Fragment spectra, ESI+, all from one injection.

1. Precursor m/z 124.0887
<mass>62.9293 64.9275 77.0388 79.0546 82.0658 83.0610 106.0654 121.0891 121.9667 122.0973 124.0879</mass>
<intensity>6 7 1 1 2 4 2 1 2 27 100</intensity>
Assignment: Small ions: 83.0610 C4H7N2+, 82.0658 C5H8N+. Formula: undetermined. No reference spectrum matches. It comes off at 27.0 min.

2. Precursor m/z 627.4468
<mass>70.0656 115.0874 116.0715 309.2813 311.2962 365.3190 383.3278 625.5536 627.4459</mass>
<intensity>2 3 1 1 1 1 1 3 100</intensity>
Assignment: Small ions: 116.0715 C5H10NO2+, 115.0874 C5H11N2O+, 70.0656 C4H8N+. Commonly read as 70.0656 (proline immonium), though other structures fit. Formula: undetermined. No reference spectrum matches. It comes off at 27.0 min.

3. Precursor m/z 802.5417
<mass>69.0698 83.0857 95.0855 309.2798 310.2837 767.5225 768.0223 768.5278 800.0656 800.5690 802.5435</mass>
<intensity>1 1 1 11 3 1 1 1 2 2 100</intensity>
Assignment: Small ions: 95.0855 C7H11+, 83.0857 C6H11+, 69.0698 C5H9+. Formula: undetermined. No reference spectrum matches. It comes off at 27.2 min.

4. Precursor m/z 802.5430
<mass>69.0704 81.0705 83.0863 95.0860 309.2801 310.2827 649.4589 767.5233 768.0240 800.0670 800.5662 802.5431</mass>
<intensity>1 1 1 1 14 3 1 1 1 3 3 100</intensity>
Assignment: Small ions: 83.0863 C6H11+, 69.0704 C5H9+. Formula: undetermined. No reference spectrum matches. It comes off at 27.2 min.

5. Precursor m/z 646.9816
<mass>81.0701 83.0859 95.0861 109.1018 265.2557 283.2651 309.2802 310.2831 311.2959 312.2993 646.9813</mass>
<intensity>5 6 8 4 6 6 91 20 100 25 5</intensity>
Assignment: Small ions: 95.0861 C7H11+, 83.0859 C6H11+, 81.0701 C6H9+. Formula: undetermined. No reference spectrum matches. It comes off at 27.2 min.

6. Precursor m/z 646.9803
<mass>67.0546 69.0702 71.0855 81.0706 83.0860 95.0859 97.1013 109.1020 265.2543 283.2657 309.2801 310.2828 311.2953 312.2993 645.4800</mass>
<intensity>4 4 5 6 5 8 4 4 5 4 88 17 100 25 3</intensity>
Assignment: Small ions: 95.0859 C7H11+, 83.0860 C6H11+, 81.0706 C6H9+. Formula: undetermined. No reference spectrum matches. It comes off at 27.2 min.

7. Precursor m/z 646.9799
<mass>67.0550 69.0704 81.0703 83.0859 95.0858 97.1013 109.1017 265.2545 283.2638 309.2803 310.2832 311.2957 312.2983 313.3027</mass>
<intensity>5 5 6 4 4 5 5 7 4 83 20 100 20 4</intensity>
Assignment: Small ions: 109.1017 C8H13+, 97.1013 C7H13+, 81.0703 C6H9+. Formula: undetermined. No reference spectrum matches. It comes off at 27.3 min.

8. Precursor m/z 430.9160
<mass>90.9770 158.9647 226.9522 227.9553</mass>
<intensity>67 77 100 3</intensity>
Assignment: Reads as inorganic or metal-containing ion. It comes off at 27.4 min.

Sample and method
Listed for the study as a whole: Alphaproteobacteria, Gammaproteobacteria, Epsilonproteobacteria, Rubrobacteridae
Mass spectrometer: maXis
This injection: material: bacterial cells; method: C18 reversed phase, positive ESI, maXis QToF; extract: acetone extract of biomass
Study: A metabolomics toolbox to assess and compare the metabolic potential of unexplored recalcitrant bacteria
